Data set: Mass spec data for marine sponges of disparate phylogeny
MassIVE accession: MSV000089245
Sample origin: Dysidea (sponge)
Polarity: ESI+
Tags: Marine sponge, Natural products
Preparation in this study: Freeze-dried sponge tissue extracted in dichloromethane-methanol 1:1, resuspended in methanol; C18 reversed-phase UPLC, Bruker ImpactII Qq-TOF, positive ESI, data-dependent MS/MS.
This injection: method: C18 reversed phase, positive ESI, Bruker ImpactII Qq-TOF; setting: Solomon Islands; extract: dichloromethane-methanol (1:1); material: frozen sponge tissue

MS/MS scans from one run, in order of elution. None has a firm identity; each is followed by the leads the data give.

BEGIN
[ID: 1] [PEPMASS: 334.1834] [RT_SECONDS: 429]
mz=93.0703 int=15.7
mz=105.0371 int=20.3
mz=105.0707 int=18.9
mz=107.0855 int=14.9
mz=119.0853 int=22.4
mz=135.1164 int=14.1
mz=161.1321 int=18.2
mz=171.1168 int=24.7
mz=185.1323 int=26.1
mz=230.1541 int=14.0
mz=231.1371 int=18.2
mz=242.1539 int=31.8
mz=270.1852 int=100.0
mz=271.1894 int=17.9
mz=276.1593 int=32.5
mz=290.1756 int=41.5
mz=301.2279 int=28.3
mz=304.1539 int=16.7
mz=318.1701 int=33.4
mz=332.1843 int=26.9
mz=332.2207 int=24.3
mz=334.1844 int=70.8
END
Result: Small ions: 171.1168 C13H15+, 161.1321 C12H17+, 119.0853 C9H11+, 107.0855 C8H11+, 93.0703 C7H9+. No confident formula. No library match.

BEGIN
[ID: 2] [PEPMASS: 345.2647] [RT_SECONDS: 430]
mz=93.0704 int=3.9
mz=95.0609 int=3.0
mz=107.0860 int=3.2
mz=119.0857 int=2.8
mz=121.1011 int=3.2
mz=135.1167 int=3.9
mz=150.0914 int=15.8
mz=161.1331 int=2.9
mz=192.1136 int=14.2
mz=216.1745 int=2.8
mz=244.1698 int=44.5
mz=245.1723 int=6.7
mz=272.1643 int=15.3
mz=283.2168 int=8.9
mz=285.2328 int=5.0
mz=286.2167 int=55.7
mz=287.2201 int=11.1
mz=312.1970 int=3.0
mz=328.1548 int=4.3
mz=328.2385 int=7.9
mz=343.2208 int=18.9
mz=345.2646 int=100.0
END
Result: Ion C20H33N4O+, likely [M+H]+ of C20H32N4O; structure open.
Peaks: m/z 93.0704 C7H9+; m/z 95.0609 C5H7N2+; m/z 107.0860 C8H11+; m/z 119.0857 C9H11+; m/z 150.0914 C9H12NO+; m/z 161.1331 C12H17+; m/z 192.1136 C10H14N3O+; m/z 216.1745 C15H22N+; m/z 244.1698 C16H22NO+; m/z 283.2168 C19H27N2+ loss of CH6N2O; m/z 285.2328 C19H29N2+ loss of CH4N2O; m/z 286.2167 C19H28NO+ loss of CH5N3; m/z 328.2385 C20H30N3O+ loss of NH3; m/z 345.2646 C20H33N4O+ (precursor)

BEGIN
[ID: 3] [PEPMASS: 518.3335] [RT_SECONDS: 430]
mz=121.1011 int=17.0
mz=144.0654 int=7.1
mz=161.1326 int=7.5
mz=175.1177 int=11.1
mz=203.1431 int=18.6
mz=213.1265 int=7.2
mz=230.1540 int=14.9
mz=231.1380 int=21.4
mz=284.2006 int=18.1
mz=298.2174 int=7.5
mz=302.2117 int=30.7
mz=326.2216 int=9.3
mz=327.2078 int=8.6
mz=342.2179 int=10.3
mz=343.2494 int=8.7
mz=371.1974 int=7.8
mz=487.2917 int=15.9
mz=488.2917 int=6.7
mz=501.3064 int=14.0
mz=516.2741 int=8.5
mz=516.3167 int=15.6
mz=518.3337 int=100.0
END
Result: Mass differences fit NH3 to 501.3064, CH5N to 487.2917. Small ions: 161.1326 C12H17+, 144.0654 C6H10NO3+. Ranked ion formulas (unconfirmed): C30H45N3NaO3+ (score 0.23, explains 91%). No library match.

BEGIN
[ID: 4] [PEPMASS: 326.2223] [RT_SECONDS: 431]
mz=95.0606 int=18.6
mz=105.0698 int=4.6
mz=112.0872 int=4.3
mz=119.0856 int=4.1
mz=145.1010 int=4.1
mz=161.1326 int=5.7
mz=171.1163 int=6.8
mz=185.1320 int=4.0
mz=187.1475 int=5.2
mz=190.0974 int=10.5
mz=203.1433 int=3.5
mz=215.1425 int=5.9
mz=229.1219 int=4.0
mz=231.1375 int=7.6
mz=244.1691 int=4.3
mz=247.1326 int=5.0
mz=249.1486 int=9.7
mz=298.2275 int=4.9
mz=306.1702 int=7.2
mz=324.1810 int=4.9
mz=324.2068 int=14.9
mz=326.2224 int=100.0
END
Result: Best ion formula, uncertain: C20H28N3O+. This scan alone may not settle the call.
Peaks: m/z 95.0606 C5H7N2+; m/z 105.0698 C8H9+; m/z 112.0872 C5H10N3+; m/z 119.0856 C9H11+; m/z 145.1010 C11H13+; m/z 161.1326 C12H17+; m/z 171.1163 C13H15+; m/z 185.1320 C14H17+; m/z 187.1475 C14H19+; m/z 190.0974 C10H12N3O+; m/z 203.1433 C14H19O+; m/z 215.1425 C15H19O+; m/z 244.1691 C16H22NO+ loss of C4H6N2; m/z 298.2275 C19H28N3+ loss of CO; m/z 326.2224 C20H28N3O+ (precursor)

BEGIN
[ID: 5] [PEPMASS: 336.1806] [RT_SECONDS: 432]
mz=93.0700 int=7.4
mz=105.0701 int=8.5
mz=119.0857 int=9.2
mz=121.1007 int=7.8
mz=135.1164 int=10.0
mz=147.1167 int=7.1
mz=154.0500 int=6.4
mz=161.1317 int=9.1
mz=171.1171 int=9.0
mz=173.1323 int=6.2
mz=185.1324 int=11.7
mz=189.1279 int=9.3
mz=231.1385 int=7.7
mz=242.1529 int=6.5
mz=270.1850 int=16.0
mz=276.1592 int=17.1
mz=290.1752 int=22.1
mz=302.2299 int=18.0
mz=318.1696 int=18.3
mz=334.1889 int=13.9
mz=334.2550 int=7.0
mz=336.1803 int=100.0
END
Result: Ion C18H26NO5+, likely [M+H]+ of C18H25NO5; structure open.
Peaks: m/z 93.0700 C7H9+; m/z 105.0701 C8H9+; m/z 119.0857 C9H11+; m/z 147.1167 C11H15+; m/z 154.0500 C7H8NO3+; m/z 161.1317 C12H17+; m/z 171.1171 C13H15+; m/z 173.1323 C13H17+; m/z 185.1324 C14H17+; m/z 189.1279 C13H17O+; m/z 231.1385 C15H19O2+; m/z 242.1529 C16H20NO+ loss of C2H6O4; m/z 276.1592 C16H22NO3+ loss of C2H4O2; m/z 290.1752 C17H24NO3+ loss of CH2O2; m/z 318.1696 C18H24NO4+ loss of H2O; m/z 336.1803 C18H26NO5+ (precursor)

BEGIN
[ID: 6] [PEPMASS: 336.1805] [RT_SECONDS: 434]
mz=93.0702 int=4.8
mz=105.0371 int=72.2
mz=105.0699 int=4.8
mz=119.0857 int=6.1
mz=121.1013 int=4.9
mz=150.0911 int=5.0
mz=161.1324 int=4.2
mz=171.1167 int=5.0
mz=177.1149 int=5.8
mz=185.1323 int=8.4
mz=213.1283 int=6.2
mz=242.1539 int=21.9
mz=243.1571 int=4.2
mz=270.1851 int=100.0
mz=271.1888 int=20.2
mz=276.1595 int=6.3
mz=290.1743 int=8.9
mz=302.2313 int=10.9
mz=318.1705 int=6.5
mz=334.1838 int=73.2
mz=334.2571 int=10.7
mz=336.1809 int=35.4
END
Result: The ion is C18H26NO5+. This scan alone may not settle the call. Some main peaks are unassigned, so the spectrum may be mixed.

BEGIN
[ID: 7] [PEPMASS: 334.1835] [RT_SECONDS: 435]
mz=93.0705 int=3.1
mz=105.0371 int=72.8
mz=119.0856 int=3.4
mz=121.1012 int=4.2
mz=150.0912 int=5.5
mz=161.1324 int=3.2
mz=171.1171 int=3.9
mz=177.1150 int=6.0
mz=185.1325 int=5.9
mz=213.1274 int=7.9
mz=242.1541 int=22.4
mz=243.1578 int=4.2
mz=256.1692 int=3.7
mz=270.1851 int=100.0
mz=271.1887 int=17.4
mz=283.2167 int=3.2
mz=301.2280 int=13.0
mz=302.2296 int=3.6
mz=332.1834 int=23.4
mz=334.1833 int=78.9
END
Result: Small ions: 150.0912 C9H12NO+. Ranked ion formulas (unconfirmed): C19H28NO2S+ (score 0.18, explains 69%). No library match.

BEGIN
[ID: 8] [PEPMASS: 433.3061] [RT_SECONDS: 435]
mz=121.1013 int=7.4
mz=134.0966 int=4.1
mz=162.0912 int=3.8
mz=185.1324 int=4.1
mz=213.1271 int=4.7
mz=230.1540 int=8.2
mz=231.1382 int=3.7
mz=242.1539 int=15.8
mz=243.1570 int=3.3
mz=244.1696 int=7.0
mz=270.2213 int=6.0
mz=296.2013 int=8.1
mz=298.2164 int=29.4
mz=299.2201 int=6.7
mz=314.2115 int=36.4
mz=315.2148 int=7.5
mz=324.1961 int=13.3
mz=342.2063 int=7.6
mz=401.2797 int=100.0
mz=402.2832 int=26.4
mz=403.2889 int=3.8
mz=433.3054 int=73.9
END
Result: Mass differences fit CH4O to 401.2797. Ranked ion formulas (unconfirmed): C25H41N2O4+ (score 0.13, explains 72%). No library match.

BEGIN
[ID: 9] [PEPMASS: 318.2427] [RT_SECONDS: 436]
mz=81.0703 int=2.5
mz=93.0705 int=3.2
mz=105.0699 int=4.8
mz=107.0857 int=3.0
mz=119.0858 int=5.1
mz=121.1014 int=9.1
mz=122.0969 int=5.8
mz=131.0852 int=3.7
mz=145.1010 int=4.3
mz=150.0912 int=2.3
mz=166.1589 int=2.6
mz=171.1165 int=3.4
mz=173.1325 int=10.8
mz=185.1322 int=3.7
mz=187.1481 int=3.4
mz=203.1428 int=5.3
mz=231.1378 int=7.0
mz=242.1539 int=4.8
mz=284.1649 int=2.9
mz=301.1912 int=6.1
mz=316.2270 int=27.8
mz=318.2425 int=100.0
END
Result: The ion is C20H32NO2+.
Peaks: m/z 81.0703 C6H9+; m/z 93.0705 C7H9+; m/z 105.0699 C8H9+; m/z 107.0857 C8H11+; m/z 119.0858 C9H11+; m/z 122.0969 C8H12N+; m/z 131.0852 C10H11+; m/z 145.1010 C11H13+; m/z 150.0912 C9H12NO+; m/z 166.1589 C11H20N+; m/z 171.1165 C13H15+; m/z 173.1325 C13H17+; m/z 185.1322 C14H17+; m/z 187.1481 C14H19+; m/z 203.1428 C14H19O+; m/z 231.1378 C15H19O2+ loss of C5H13N; m/z 318.2425 C20H32NO2+ (precursor)

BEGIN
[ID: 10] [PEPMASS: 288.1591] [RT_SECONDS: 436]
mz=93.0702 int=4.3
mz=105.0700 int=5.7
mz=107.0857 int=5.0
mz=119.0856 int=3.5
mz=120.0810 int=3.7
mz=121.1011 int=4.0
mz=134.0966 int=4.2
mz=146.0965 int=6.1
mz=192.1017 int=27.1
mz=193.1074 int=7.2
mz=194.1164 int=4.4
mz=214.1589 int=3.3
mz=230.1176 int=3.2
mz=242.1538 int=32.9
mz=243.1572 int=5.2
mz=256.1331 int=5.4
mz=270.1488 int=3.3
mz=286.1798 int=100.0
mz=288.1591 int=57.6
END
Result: Ion C17H22NO3+, likely [M+H]+ of C17H21NO3; structure open.

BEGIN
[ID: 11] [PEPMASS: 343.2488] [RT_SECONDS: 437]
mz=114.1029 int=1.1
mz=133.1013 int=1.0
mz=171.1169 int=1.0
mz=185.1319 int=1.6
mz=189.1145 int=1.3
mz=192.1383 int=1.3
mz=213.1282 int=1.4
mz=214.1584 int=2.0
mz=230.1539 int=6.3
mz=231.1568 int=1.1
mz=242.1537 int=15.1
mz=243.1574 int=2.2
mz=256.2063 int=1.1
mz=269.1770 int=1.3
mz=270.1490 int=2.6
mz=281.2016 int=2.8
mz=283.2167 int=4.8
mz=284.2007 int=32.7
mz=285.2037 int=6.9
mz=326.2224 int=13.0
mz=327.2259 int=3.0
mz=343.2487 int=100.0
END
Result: Ion C20H31N4O+, likely [M+H]+ of C20H30N4O; structure open.
Peaks: m/z 185.1319 C14H17+; m/z 214.1584 C15H20N+; m/z 230.1539 C15H20NO+; m/z 242.1537 C16H20NO+; m/z 281.2016 C19H25N2+ loss of CH6N2O; m/z 283.2167 C19H27N2+ loss of CH4N2O; m/z 284.2007 C19H26NO+ loss of CH5N3; m/z 326.2224 C20H28N3O+ loss of NH3; m/z 343.2487 C20H31N4O+ (precursor)

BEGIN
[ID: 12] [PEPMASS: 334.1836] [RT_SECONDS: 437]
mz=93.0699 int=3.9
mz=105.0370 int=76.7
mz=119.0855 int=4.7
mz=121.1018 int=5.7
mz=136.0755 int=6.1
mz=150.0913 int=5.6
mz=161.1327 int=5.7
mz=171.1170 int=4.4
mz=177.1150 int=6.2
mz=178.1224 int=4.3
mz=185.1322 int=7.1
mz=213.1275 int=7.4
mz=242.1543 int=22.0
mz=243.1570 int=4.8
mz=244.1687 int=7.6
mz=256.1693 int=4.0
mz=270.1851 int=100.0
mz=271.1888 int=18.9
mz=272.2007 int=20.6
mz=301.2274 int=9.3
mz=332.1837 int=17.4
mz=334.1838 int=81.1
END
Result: Small ions: 161.1327 C12H17+, 150.0913 C9H12NO+, 136.0755 C8H10NO+. Ranked ion formulas (unconfirmed): C19H28NO2S+ (score 0.13, explains 77%). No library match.

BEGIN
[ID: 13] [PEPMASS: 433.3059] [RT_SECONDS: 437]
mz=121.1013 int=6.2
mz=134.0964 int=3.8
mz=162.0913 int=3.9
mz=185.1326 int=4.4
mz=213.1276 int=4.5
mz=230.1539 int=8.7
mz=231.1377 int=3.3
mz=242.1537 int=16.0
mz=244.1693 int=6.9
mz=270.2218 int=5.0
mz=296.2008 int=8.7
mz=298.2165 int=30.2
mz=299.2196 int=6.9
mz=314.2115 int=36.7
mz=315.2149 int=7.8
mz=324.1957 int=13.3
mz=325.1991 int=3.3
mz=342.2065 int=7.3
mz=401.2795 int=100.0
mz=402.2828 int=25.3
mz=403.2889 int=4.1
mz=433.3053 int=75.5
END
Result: Mass differences fit CH4O to 401.2795. Ranked ion formulas (unconfirmed): C25H41N2O4+ (score 0.34, explains 65%). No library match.

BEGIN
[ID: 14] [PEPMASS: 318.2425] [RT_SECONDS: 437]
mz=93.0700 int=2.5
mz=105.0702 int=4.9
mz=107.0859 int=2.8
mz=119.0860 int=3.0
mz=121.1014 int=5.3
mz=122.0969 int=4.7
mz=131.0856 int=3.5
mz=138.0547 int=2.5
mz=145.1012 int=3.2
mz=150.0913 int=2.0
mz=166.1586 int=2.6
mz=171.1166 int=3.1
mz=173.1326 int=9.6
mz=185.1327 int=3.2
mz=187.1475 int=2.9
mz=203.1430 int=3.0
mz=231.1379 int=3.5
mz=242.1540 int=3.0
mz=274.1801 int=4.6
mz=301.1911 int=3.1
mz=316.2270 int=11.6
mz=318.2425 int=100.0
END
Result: The ion is C20H32NO2+.
Peaks: m/z 93.0700 C7H9+; m/z 105.0702 C8H9+; m/z 107.0859 C8H11+; m/z 119.0860 C9H11+; m/z 122.0969 C8H12N+; m/z 131.0856 C10H11+; m/z 138.0547 C7H8NO2+; m/z 145.1012 C11H13+; m/z 150.0913 C9H12NO+; m/z 166.1586 C11H20N+; m/z 171.1166 C13H15+; m/z 173.1326 C13H17+; m/z 185.1327 C14H17+; m/z 187.1475 C14H19+; m/z 203.1430 C14H19O+; m/z 231.1379 C15H19O2+ loss of C5H13N; m/z 274.1801 C17H24NO2+ loss of C3H8; m/z 318.2425 C20H32NO2+ (precursor)

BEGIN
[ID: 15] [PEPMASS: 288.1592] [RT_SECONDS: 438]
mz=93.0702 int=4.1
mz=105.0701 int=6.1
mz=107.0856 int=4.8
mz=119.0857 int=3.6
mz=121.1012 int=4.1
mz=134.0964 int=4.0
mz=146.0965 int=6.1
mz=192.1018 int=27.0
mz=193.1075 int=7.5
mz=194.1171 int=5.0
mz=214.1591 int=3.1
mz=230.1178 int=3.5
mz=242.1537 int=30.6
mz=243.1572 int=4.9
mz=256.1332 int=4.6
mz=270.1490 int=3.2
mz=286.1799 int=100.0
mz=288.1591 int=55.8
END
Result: Ion C17H22NO3+, likely [M+H]+ of C17H21NO3; structure open.

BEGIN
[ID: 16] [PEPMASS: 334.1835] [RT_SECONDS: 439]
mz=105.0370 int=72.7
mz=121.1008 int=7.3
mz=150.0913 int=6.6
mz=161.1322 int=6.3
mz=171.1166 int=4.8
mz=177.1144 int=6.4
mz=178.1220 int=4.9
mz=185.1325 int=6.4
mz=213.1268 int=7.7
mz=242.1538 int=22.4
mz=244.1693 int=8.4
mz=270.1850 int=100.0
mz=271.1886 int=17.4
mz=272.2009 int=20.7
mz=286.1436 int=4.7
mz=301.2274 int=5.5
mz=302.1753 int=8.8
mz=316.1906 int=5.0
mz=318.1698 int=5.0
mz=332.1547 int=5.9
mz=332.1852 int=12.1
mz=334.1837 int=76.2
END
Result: Ranked ion formulas (unconfirmed): C19H28NO2S+ (score 0.55, explains 72%). If right, neutral C19H27NO2S, [M+H]+. If C19H28NO2S+: main product ions: 272.2009 C18H26NO+, 270.1850 C18H24NO+, 244.1693 C16H22NO+, 242.1538 C16H20NO+, 213.1268 C15H17O+, 185.1325 C14H17+, 178.1220 C11H16NO+, 171.1166 C13H15+, 161.1322 C12H17+, 150.0913 C9H12NO+, 105.0370 C4H9OS+. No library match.

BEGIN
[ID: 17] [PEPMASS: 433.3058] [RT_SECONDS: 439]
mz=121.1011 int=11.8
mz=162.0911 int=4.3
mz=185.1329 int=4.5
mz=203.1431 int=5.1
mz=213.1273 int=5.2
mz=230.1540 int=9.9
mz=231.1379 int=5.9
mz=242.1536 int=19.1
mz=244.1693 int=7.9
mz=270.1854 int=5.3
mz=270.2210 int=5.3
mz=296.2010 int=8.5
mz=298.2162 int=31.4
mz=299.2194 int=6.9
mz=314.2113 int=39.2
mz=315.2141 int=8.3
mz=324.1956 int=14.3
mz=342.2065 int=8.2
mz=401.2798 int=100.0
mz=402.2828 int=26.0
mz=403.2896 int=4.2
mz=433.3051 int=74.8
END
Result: Mass differences fit CH4O to 401.2798. Ranked ion formulas (unconfirmed): C25H41N2O4+ (score 0.28, explains 72%). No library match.

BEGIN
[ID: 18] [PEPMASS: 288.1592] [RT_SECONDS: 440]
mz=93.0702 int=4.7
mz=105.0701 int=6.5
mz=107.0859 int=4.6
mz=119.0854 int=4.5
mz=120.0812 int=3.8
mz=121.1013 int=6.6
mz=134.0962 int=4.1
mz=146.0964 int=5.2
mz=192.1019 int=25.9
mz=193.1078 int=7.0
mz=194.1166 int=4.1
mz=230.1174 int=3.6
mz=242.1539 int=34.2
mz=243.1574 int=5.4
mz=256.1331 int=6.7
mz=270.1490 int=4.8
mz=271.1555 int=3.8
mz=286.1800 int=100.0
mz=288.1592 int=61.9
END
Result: Ion C17H22NO3+, likely [M+H]+ of C17H21NO3; structure open.

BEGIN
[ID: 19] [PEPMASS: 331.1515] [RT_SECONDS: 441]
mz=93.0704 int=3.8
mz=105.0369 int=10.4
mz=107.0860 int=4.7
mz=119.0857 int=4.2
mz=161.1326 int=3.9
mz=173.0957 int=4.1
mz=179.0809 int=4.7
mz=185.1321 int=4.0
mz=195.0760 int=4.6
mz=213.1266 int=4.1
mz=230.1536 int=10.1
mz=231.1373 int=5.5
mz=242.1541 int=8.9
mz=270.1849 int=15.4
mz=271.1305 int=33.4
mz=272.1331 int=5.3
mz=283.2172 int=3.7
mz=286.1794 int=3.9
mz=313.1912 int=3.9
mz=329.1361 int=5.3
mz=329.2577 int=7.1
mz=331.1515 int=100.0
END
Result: Ion C17H24NaO5+, likely [M+Na]+ of C17H24O5; structure open.

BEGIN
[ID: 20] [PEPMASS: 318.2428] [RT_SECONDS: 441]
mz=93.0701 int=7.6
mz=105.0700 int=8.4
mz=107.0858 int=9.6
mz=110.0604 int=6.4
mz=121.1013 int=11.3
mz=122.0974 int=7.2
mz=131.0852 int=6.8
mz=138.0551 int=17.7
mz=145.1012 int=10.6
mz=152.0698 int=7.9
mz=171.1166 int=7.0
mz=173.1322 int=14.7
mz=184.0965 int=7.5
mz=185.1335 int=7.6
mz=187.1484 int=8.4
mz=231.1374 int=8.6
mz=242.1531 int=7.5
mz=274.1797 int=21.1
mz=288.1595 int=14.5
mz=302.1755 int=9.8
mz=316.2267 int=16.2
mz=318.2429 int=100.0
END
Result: Best ion formula, uncertain: C20H32NO2+.
Peaks: m/z 93.0701 C7H9+; m/z 105.0700 C8H9+; m/z 107.0858 C8H11+; m/z 110.0604 C6H8NO+; m/z 131.0852 C10H11+; m/z 138.0551 C7H8NO2+; m/z 145.1012 C11H13+; m/z 152.0698 C8H10NO2+; m/z 171.1166 C13H15+; m/z 173.1322 C13H17+; m/z 187.1484 C14H19+; m/z 231.1374 C15H19O2+ loss of C5H13N; m/z 274.1797 C17H24NO2+ loss of C3H8; m/z 318.2429 C20H32NO2+ (precursor)

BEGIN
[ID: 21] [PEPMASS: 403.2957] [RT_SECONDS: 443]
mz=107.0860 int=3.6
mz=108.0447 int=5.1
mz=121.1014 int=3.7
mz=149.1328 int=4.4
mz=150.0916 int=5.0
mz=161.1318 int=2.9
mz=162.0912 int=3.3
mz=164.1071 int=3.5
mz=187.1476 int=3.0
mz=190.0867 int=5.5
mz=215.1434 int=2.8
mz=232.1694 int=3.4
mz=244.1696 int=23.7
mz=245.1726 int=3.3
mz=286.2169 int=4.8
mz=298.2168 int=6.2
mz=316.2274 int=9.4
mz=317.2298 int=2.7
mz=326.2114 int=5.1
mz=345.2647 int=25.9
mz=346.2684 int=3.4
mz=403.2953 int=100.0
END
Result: Small ions: 164.1071 C10H14NO+, 161.1318 C12H17+, 150.0916 C9H12NO+, 149.1328 C11H17+, 108.0447 C6H6NO+, 107.0860 C8H11+. Ranked ion formulas (unconfirmed): C24H39N2O3+ (score 0.41, explains 92%). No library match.

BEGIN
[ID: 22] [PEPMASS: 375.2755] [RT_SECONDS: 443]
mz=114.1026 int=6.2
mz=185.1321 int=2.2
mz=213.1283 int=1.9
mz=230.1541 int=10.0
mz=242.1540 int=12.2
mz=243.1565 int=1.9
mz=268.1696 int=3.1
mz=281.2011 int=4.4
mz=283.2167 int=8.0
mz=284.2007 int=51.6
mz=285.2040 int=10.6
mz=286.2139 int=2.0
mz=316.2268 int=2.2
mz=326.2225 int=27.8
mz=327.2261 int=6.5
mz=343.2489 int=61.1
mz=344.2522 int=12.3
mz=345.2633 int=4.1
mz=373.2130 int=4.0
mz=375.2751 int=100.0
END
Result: Ion C21H35N4O2+, likely [M+H]+ of C21H34N4O2; structure open.
Peaks: m/z 114.1026 C5H12N3+; m/z 230.1541 C15H20NO+; m/z 242.1540 C16H20NO+; m/z 268.1696 C18H22NO+; m/z 281.2011 C19H25N2+ loss of C2H10N2O2; m/z 283.2167 C19H27N2+ loss of C2H8N2O2; m/z 284.2007 C19H26NO+ loss of C2H9N3O; m/z 326.2225 C20H28N3O+ loss of CH7NO; m/z 343.2489 C20H31N4O+ loss of CH4O; m/z 345.2633 C20H33N4O+ loss of CH2O; m/z 375.2751 C21H35N4O2+ (precursor)
